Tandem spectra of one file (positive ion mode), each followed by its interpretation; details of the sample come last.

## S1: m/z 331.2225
72.081,0.27 = C4H10N+
90.091,0.15 = C4H12NO+
101.060,0.10 = C5H9O2+
123.117,0.38 = C9H15+
130.123,1.00 = C7H16NO+
131.126,0.16
154.123,0.28 = C9H16NO+
172.133,0.90 = C9H18NO2+
173.137,0.10
180.035,0.20
181.043,0.12
182.118,0.10 = C10H16NO2+
314.096,0.58
331.225,0.38 = precursor
ID: Ion C16H31N2O5+, likely [M+H]+ of C16H30N2O5; structure open. This scan alone may not settle the call. Confidence 0.89. Eluted at 2.3 min.

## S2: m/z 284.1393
59.050,0.02 = C3H7O+
80.948,0.04
89.060,0.06
120.081,0.02 = C8H10N+
133.086,0.05
140.071,0.03 = C7H10NO2+
142.159,0.02
152.107,0.11 = C9H14NO+
163.890,0.02
168.102,0.02 = C9H14NO2+
254.092,0.03 = C14H12N3O2+ (loss of C2H6)
268.108,0.02 = C15H14N3O2+ (loss of CH4)
269.116,0.05 = C15H15N3O2+•
284.139,1.00 = precursor
ID: Ion formula probably C16H18N3O2+. Confidence 0.80. Eluted at 2.4 min.
Ranked candidates for C16H17N3O2 [M+H]+: COc1ccc(N(C)c2nc(C)nc3oc(C)cc23)cc1 13% | something else 87%

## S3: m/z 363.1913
70.065,0.38 = C4H8N+
90.977,0.21
101.060,0.09 = C5H9O2+
135.056,0.10 = C7H7N2O+
138.092,0.05 = C8H12NO+
158.964,0.07
170.118,1.00 = C9H16NO2+
171.121,0.10
182.082,0.05 = C9H12NO3+
184.097,0.08 = C9H14NO3+
226.951,0.03
230.048,0.06
300.133,0.04
363.191,0.43 = precursor
ID: Ion C19H27N2O5+, likely [M+H]+ of C19H26N2O5; structure open. Confidence 0.79. Eluted at 2.4 min.

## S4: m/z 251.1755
69.070,0.02 = C5H9+
81.070,0.03 = C6H9+
95.086,0.08 = C7H11+
107.086,0.03 = C8H11+
109.101,0.03 = C8H13+
119.086,0.03 = C9H11+
136.076,0.04 = C8H10NO+
137.107,0.03 = C8H13N2+
175.148,0.03 = C13H19+ (loss of CH4N2O2)
183.094,0.02
210.110,0.05
223.169,0.03
235.169,0.05
251.175,1.00 = precursor
ID: Ion formula probably C14H23N2O2+. Confidence 0.70. Eluted at 2.5 min.
Ranked candidates for C14H22N2O2 [M+H]+: N-(3-acetamido-1-adamantyl)acetamide, CC(=O)NC12CC3CC(C1)CC(NC(C)=O)(C3)C2 13% | something else 87%

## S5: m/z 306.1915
86.097,0.47 = C5H12N+
90.976,0.48
104.007,0.20
108.044,0.24 = C6H6NO+
114.128,1.00 = C7H16N+
123.117,0.29 = C9H15+
126.128,0.51 = C8H16N+
130.123,0.27 = C7H16NO+
149.108,0.46
161.097,0.23 = C11H13O+
161.979,0.22
193.208,0.19
196.137,0.21
218.925,0.26
ID: [M+H]+ of C14H27NO6; a weak lead is amiprilose, CN(C)CCCOC1C(C(O)CO)OC2OC(C)(C)OC21 or something close to it. This scan alone may not settle the call. Confidence 0.59. Eluted at 2.6 min.
Ranked candidates for C14H27NO6 [M+H]+: amiprilose, CN(C)CCCOC1C(C(O)CO)OC2OC(C)(C)OC21 31% | something else 69%

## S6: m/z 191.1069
105.963,0.22
107.049,0.23 = C7H7O+ (loss of C5H8O)
119.086,0.24 = C9H11+ (loss of C3H4O2)
128.019,1.00
131.086,0.37 = C10H11+ (loss of C2H4O2)
133.101,0.85 = C10H13+ (loss of C2H2O2)
135.117,0.29 = C10H15+ (loss of C2O2)
139.982,0.30
145.065,0.42 = C10H9O+ (loss of C2H6O)
145.101,0.28 = C11H13+ (loss of CH2O2)
149.096,0.31 = C10H13O+ (loss of C2H2O)
163.112,0.67 = C11H15O+ (loss of CO)
167.977,0.29
191.107,0.26 = precursor
ID: Ion formula probably C12H15O2+. Confidence 0.79. Eluted at 2.6 min.

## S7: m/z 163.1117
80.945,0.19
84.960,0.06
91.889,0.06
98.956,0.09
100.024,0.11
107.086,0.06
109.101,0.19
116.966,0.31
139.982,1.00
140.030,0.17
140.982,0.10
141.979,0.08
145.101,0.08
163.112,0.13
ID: Ion formula probably C11H15O+. Some main peaks are unassigned, so the spectrum may be mixed. Eluted at 2.6 min.

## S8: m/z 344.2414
72.081,0.15 = C4H10N+
81.070,0.10 = C6H9+
84.081,0.05 = C5H10N+
86.097,0.26 = C5H12N+
90.091,0.11 = C4H12NO+
115.039,0.04 = C5H7O3+
123.117,0.23 = C9H15+
130.123,1.00 = C7H16NO+
131.126,0.08
149.071,0.06
185.165,0.26
198.059,0.11
213.160,0.10
344.243,0.39 = precursor
ID: Ion C18H34NO5+, likely [M+H]+ of C18H33NO5; structure open. Confidence 0.89. Eluted at 2.8 min.

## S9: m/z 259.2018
70.065,0.17 = C4H8N+
72.081,0.83 = C4H10N+
86.096,0.73 = C5H12N+
87.044,0.14 = C4H7O2+
95.086,0.15 = C7H11+
97.065,0.17 = C6H9O+
116.071,0.46 = C5H10NO2+
123.080,0.14 = C8H11O+
142.123,0.52 = C8H16NO+
147.117,0.15 = C11H15+
160.133,1.00 = C8H18NO2+ (loss of C5H9NO)
174.149,0.17 = C9H20NO2+ (loss of C4H7NO)
207.138,0.21
225.148,0.41
ID: Ion C13H27N2O3+, likely [M+H]+ of C13H26N2O3; structure open. Likely class: Carboxylic acids and derivatives. Confidence 0.83. Eluted at 2.9 min.

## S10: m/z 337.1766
94.065,0.13 = C6H8N+
126.092,0.23 = C7H12NO+
136.076,0.13 = C8H10NO+
138.092,0.15 = C8H12NO+
148.076,0.31 = C9H10NO+
154.086,0.17 = C8H12NO2+
164.071,0.24 = C9H10NO2+
166.086,1.00 = C9H12NO2+
181.024,0.16 = C7H5N2O4+
182.082,0.15 = C9H12NO3+
194.082,0.30 = C10H12NO3+
231.150,0.15 = C14H19N2O+
273.160,0.28 = C16H21N2O2+ (loss of CH2O2 + H2O)
291.171,0.15 = C16H23N2O3+ (loss of CH2O2)
ID: Ion C17H25N2O5+, likely [M+H]+ of C17H24N2O5; structure open. Confidence 0.80. Eluted at 3.0 min.

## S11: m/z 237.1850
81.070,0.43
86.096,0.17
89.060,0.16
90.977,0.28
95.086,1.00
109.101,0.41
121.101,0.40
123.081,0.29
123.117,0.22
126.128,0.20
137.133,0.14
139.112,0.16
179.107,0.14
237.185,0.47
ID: By mass alone: 139.112 C9H15O+, 137.133 C10H17+, 123.117 C9H15+, 123.081 C8H11O+, 121.101 C9H13+, 109.101 C8H13+, 95.086 C7H11+, 89.060 C4H9O2+, 86.096 C5H12N+, 81.070 C6H9+. Commonly read as 89.060 (polyethylene glycol unit), 86.096 (leucine or isoleucine immonium), though other structures fit. Eluted at 3.2 min.

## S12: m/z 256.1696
111.080,0.07 = C7H11O+
113.060,0.12
123.044,0.07
163.039,0.04
167.086,1.00 = C13H11+ (loss of C4H11NO)
168.089,0.16
182.097,0.06 = C13H12N+ (loss of C4H10O)
193.018,0.07
193.159,0.05
211.028,0.27
221.153,0.05
223.133,0.05
228.102,0.06
229.038,0.07
ID: Ion formula probably C17H22NO+. Confidence 0.72. Eluted at 3.4 min.

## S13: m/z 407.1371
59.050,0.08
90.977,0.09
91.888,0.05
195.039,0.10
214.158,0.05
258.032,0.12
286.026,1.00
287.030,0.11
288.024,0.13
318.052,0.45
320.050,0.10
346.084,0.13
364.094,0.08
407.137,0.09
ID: Likely Amlodipine metabolite M9, CCOC(=O)c1c(COCCN)nc(C)c(C(=O)OC)c1-c1ccccc1Cl (C20H23ClN2O5, [M+H]+). Some main peaks are unassigned, so the spectrum may be mixed. Eluted at 3.5 min.

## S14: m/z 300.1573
72.081,0.05 = C4H10N+
86.096,0.05 = C5H12N+
89.060,0.15
95.086,0.06 = C7H11+
97.065,0.07 = C6H9O+
99.044,0.11 = C5H7O2+
109.101,0.07 = C8H13+
123.081,0.07 = C8H11O+
133.086,0.06
169.086,0.05 = C9H13O3+
201.055,0.07
240.197,0.09
261.146,0.08 = C14H22NaO3+ (loss of C2HN)
300.157,1.00 = precursor
ID: Ion formula probably C16H23NNaO3+. Confidence 0.61. Eluted at 3.6 min.
Ranked candidates for C16H23NO3 [M+Na]+: 3-(3,4-dimethoxyphenyl)-1-piperidin-1-ylpropan-1-one, COc1ccc(CCC(=O)N2CCCCC2)cc1OC 11% | 1-(adamantane-1-carbonyl)pyrrolidine-2-carboxylic acid, O=C(O)C1CCCN1C(=O)C12CC3CC(CC(C3)C1)C2 3% | something else 86%

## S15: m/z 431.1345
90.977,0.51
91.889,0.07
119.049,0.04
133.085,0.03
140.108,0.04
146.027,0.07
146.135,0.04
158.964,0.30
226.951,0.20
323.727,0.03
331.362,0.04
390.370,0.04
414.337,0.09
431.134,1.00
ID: Ion formula C20H25ClN2NaO5+; adduct and structure open. This ion alone may not settle the call. Eluted at 3.7 min.

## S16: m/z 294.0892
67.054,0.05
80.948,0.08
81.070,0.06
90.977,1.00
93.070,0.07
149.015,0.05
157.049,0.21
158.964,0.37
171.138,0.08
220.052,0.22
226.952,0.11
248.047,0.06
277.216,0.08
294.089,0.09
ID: By mass alone: 93.070 C7H9+, 81.070 C6H9+. Eluted at 3.7 min.

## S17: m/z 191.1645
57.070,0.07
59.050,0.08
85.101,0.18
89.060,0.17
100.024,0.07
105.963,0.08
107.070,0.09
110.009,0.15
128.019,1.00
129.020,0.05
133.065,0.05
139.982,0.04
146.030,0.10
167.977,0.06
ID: Ion C10H23O3+, likely [M+H]+ of C10H22O3; structure open. Some main peaks are unassigned, so the spectrum may be mixed. Eluted at 3.8 min.

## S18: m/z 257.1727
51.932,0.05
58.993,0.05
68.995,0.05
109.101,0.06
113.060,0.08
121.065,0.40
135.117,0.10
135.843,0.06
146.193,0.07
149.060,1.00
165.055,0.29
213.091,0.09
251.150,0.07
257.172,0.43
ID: Ion formula C12H26NaO4+; adduct and structure open. This ion alone may not settle the call. Some main peaks are unassigned, so the spectrum may be mixed. Eluted at 3.9 min.

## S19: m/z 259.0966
62.982,0.07
81.070,0.11 = C6H9+
91.889,0.12
107.085,0.07 = C8H11+
109.101,0.09
121.065,0.54 = C8H9O+
123.081,0.10 = C8H11O+
137.060,0.12 = C8H9O2+
149.023,0.06 = C8H5O3+
149.060,1.00 = C9H9O2+
150.063,0.11
165.055,0.15 = C9H9O3+ (loss of C6H6O)
243.159,0.13
259.096,0.08 = precursor
ID: Tentatively O-Desmethylangolensin, CC(C(=O)c1ccc(O)cc1O)c1ccc(O)cc1 (C15H14O4, [M+H]+). Likely class: Stilbenes. Confidence 0.56. Eluted at 4.0 min.
Ranked candidates for C15H14O4 [M+H]+: O-Desmethylangolensin, CC(C(=O)c1ccc(O)cc1O)c1ccc(O)cc1 56% | something else 44%

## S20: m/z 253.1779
80.948,0.08
83.086,0.08 = C6H11+
95.085,0.14 = C7H11+
107.086,0.08 = C8H11+
109.101,0.14 = C8H13+
111.081,0.06 = C7H11O+
119.049,0.15
123.042,0.07 = C5H8NaO2+
128.953,0.06
137.096,0.07 = C9H13O+
177.128,0.06
178.089,0.06
204.801,0.06
253.177,1.00 = precursor
ID: Ion C13H26NaO3+, likely [M+Na]+ of C13H26O3; structure open. This ion alone may not settle the call. Confidence 0.89. Eluted at 4.1 min.

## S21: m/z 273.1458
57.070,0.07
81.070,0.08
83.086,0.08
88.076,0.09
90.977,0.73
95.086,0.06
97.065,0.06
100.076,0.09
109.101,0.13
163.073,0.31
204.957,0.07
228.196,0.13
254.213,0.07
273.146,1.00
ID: Ion formula C15H22NaO3+; adduct and structure open. This ion alone may not settle the call. Eluted at 4.4 min.

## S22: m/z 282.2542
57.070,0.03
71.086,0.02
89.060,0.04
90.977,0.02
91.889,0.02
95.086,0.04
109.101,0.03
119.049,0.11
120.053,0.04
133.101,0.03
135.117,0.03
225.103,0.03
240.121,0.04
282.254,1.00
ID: By mass alone: 109.101 C8H13+, 95.086 C7H11+, 71.086 C5H11+, 57.070 C4H9+. Eluted at 4.5 min.

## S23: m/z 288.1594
69.070,0.04 = C5H9+
84.081,0.12 = C5H10N+
86.096,0.58 = C5H12N+
87.100,0.03
90.977,0.16
112.076,0.12 = C6H10NO+
131.049,0.09 = C9H7O+
135.044,0.07 = C8H7O2+
161.060,0.10 = C10H9O2+
201.055,0.02
202.058,0.04
220.935,0.05
226.180,0.02
288.159,1.00 = precursor
ID: [M+H]+ of C17H21NO3; a weak lead is Piperanine, O=C(C=CCCc1ccc2c(c1)OCO2)N1CCCCC1 or something close to it. Confidence 0.62. Eluted at 4.6 min.

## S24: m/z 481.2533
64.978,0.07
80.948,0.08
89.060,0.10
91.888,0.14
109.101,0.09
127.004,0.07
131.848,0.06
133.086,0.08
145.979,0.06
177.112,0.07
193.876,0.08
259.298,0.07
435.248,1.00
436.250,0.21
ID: Neutral losses: CH2O2 to 435.248. By mass alone: 133.086 C6H13O3+, 109.101 C8H13+, 89.060 C4H9O2+. Tentative formulas, best first: C24H37N2O8+, score 0.24. Eluted at 4.7 min.

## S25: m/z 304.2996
58.066,0.16 = C3H8N+
81.070,0.04 = C6H9+
90.977,0.30
91.054,0.57 = C7H7+
106.932,0.03
109.101,0.05 = C8H13+
111.117,0.03 = C8H15+
131.170,0.04
150.936,0.03
180.102,0.04
199.170,0.04
212.237,0.30 = C14H30N+ (loss of C7H8)
213.241,0.07
304.300,1.00 = precursor
ID: [M]+ of C21H38N; probably Benzododecinium, CCCCCCCCCCCC[N+](C)(C)Cc1ccccc1 or a near isomer. Likely class: Benzene and substituted derivatives. This scan alone may not settle the call. Confidence 0.81. Eluted at 5.0 min.
Ranked candidates for C21H38N [M]+: Benzododecinium, CCCCCCCCCCCC[N+](C)(C)Cc1ccccc1 81% | something else 19%

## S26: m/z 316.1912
71.086,0.12 = C5H11+
81.070,0.19 = C6H9+
83.086,0.21 = C6H11+
86.096,1.00 = C5H12N+
90.977,0.18
95.086,0.22 = C7H11+
97.101,0.14 = C7H13+
109.101,0.19 = C8H13+
111.117,0.12 = C8H15+
112.076,0.14 = C6H10NO+
123.117,0.13 = C9H15+
135.044,0.78 = C8H7O2+
245.226,0.12
316.191,0.65 = precursor
ID: Tentatively piperettine, O=C(CCCCC=Cc1ccc2c(c1)OCO2)N1CCCCC1 (C19H25NO3, [M+H]+). This scan alone may not settle the call. Confidence 0.50. Eluted at 5.1 min.
Ranked candidates for C19H25NO3 [M+H]+: piperettine, O=C(CCCCC=Cc1ccc2c(c1)OCO2)N1CCCCC1 50% | something else 50%

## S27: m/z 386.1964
69.034,0.03
91.887,0.05
91.890,0.05
97.101,0.02
105.070,1.00 = C8H9+
106.073,0.07
119.049,0.06 = C8H7O+
121.065,0.17 = C8H9O+
129.055,0.07 = C6H9O3+
145.102,0.03
203.106,0.02
293.709,0.03
317.207,0.11
318.210,0.02
ID: Ion C22H28NO5+, likely [M+NH4]+ of C22H24O5; structure open. This scan alone may not settle the call. Confidence 0.72. Eluted at 5.3 min.

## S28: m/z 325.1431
81.070,0.08 = C6H9+
83.086,0.09 = C6H11+
95.085,0.08 = C7H11+
97.101,0.10 = C7H13+
98.984,0.09
109.101,0.08 = C8H13+
179.086,1.00 = C14H11+
180.089,0.11
205.065,0.23 = C15H9O+
207.117,0.31 = C16H15+
223.075,0.14 = C15H11O2+
251.071,0.07 = C16H11O3+ (loss of C4H10O)
282.314,0.08
303.922,0.07
ID: Ion C20H21O4+, likely [M+H]+ of C20H20O4; structure open. Confidence 0.90. Eluted at 5.5 min.
Ranked candidates for C20H20O4 [M+H]+: CCOC(=O)C1(C(=O)OCC)Cc2ccccc2-c2ccccc21 (in silico) 13% | ethyl 9-(2-ethoxy-2-oxoethyl)fluorene-9-carboxylate, CCOC(=O)CC1(C(=O)OCC)c2ccccc2-c2ccccc21 3% | diethyl 9,10-dihydrophenanthrene-2,7-dicarboxylate, CCOC(=O)c1ccc2c(c1)CCc1cc(C(=O)OCC)ccc1-2 3% | CCOC(=O)C1c2ccccc2-c2ccccc2C1C(=O)OCC (in silico) 3% | something else 78%

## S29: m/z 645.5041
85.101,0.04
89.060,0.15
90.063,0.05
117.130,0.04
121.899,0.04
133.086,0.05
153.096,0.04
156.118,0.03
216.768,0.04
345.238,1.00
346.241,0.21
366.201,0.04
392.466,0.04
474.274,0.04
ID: By mass alone: 133.086 C6H13O3+, 89.060 C4H9O2+. Tentative formulas, best first: C35H69N2O8+, score 0.12. Eluted at 6.0 min.

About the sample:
Source: Homo sapiens
Acquired on: Q Exactive
Preparation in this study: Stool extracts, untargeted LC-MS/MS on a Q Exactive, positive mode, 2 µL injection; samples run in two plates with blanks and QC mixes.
Method: positive mode, Q Exactive
Clinical group: schizophrenia
Material: stool
Title: Schizophrenia and aging study
MassIVE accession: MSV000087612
